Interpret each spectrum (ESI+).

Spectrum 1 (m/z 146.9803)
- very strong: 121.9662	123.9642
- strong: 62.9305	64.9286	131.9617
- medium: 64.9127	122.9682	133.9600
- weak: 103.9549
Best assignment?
Likely inorganic or metal-containing ion. Confidence 0.80. RT 13.1 min.

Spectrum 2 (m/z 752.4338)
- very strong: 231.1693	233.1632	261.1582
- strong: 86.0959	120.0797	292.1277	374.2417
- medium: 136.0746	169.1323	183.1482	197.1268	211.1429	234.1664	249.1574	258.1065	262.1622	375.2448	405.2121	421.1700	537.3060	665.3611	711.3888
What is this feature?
Small ions: 120.0797 C8H10N+, 86.0959 C5H12N+. Commonly read as 120.0797 (phenylalanine immonium), 86.0959 (leucine or isoleucine immonium), though other structures fit. RT 5.2 min.

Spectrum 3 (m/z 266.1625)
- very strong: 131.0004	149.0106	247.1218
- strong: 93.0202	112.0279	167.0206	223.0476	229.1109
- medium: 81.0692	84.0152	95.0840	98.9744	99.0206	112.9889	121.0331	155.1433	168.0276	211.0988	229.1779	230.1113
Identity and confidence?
Probably not a sample metabolite as such: calcium adduct ion, CaC10H28NO4+. Confidence 0.52. RT 6.0 min.

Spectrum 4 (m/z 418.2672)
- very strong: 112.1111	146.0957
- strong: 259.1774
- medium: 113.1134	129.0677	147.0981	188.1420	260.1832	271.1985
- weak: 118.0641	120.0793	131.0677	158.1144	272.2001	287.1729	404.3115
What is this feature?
Ion formula probably C23H36N3O4+. Confidence 0.64. RT 5.4 min.

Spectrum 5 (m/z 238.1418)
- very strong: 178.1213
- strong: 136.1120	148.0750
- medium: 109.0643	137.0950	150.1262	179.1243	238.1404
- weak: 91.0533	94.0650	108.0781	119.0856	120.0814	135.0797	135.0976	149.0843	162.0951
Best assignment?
Peaks explained: 178.1213 C11H16NO+, 148.0750 C9H10NO+, 136.1120 C9H14N+, 109.0643 C7H9O+. Likely formula C13H19NO3 ([M+H]+, ion C13H20NO3+). Confidence 0.85. RT 5.4 min.

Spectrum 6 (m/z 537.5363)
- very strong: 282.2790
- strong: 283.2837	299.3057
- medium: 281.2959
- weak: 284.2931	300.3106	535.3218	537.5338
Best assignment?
Peaks explained: 299.3057 C18H39N2O+, 282.2790 C18H36NO+, 281.2959 C18H37N2+. [M+H]+ of C34H68N2O2; a weak lead is N-[2-(hexadecanoylamino)ethyl]hexadecanamide, CCCCCCCCCCCCCCCC(=O)NCCNC(=O)CCCCCCCCCCCCCCC or something close to it. Likely class: Fatty Acyls. Confidence 0.68. RT 11.9 min.
Ranked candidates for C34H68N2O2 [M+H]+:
  N-[2-(hexadecanoylamino)ethyl]hexadecanamide, CCCCCCCCCCCCCCCC(=O)NCCNC(=O)CCCCCCCCCCCCCCC, p=68%
  not listed, p=32%

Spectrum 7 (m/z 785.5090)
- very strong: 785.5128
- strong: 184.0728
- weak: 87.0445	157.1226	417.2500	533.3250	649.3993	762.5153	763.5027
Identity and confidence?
Small ions: 157.1226 C9H17O2+, 87.0445 C4H7O2+. RT 10.5 min.

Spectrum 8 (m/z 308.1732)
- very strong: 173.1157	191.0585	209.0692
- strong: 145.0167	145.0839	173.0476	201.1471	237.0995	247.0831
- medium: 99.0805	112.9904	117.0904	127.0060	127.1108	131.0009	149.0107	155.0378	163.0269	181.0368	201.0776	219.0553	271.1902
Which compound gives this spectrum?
Small ions: 99.0805 C6H11O+. RT 6.8 min.

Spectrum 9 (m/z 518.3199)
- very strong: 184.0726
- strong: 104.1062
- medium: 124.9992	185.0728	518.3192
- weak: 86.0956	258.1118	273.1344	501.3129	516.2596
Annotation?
Fragment formulas: 184.0726 C5H15NO4P+, 104.1062 C5H14NO+. Likely formula C26H48NO7P ([M+H]+, ion C26H49NO7P+). Likely class: Glycerophospholipids. Confidence 0.88. RT 6.5 min.

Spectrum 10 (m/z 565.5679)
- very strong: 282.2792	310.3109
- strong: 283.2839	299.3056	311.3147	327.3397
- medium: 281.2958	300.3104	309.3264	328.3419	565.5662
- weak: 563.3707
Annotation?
Likely N-[2-(hexadecanoylamino)ethyl]octadecanamide, CCCCCCCCCCCCCCCCCC(=O)NCCNC(=O)CCCCCCCCCCCCCCC or a close isomer (C36H72N2O2, [M+H]+). Likely class: Fatty Acyls. Confidence 0.73. RT 13.1 min.
Ranked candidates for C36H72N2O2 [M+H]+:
  N-[2-(hexadecanoylamino)ethyl]octadecanamide, CCCCCCCCCCCCCCCCCC(=O)NCCNC(=O)CCCCCCCCCCCCCCC, p=73%
  not listed, p=27%

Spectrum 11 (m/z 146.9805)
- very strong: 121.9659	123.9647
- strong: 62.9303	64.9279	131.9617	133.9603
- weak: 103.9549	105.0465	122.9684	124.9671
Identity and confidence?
Likely inorganic or metal-containing ion. Confidence 0.80. RT 13.1 min.

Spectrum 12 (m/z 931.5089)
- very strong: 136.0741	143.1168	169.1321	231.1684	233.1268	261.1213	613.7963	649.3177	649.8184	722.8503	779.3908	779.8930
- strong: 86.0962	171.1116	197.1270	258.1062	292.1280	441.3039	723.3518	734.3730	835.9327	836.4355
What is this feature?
Small ions: 86.0962 C5H12N+. Commonly read as 86.0962 (leucine or isoleucine immonium), though other structures fit. RT 5.3 min.

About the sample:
Source given for the study: food metagenome
MS platform: maXis
Preparation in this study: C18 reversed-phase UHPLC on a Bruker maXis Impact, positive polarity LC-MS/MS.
Run details: method: maXis Impact C18 RP-UHPLC positive mode; setting: food; material: cheese, brie
Project: GFOP CMI workshop test data
